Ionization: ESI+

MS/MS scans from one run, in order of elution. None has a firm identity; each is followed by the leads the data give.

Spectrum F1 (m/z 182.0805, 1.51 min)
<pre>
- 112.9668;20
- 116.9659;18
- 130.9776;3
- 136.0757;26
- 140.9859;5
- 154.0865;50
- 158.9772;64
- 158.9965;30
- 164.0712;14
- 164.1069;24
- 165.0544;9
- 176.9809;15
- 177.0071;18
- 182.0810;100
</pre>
Tentative composition C9H12NO3+.

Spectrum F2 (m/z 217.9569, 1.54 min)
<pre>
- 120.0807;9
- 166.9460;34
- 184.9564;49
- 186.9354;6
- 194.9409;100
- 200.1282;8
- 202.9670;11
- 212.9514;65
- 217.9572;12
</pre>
Reads as inorganic or metal-containing ion.

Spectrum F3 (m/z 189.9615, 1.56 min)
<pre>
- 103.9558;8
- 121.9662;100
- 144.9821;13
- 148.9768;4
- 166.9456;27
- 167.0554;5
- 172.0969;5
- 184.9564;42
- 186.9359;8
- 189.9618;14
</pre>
Reads as inorganic or metal-containing ion.

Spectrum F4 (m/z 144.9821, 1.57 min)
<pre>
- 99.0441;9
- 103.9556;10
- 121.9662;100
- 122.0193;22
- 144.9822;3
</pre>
Reads as inorganic or metal-containing ion.

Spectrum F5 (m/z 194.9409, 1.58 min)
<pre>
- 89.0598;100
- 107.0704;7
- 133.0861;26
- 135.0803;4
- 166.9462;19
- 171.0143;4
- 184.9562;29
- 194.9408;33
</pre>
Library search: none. No confident formula. Losses from the precursor: CO to 166.9462.

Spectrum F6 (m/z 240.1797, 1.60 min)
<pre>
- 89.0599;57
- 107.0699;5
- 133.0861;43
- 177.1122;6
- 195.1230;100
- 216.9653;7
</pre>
[M+NH4]+ of C10H22O5, probably 3,6,9,12-Tetraoxatetradecan-1-ol, CCOCCOCCOCCOCCO. Class: Organooxygen compounds.
Structure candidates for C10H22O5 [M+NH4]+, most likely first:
  3,6,9,12-Tetraoxatetradecan-1-ol, CCOCCOCCOCCOCCO, p=73%
  other, p=27%
Assigned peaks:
  89.0599 = C4H9O2+
  107.0699 = C4H11O3+
  177.1122 = C8H17O4+ (loss of C2H9NO)
  195.1230 = C8H19O5+ (loss of C2H7N)

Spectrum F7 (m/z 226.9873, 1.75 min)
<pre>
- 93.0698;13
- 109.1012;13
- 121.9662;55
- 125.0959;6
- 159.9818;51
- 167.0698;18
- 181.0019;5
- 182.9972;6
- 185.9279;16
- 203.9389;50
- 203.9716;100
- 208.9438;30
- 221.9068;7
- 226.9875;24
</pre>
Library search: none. No confident formula.

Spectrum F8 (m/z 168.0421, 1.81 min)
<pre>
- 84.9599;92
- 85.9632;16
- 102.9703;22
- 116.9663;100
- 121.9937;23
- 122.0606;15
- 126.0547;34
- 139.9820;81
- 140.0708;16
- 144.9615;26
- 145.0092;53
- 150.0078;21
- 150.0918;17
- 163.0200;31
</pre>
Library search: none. No confident formula.
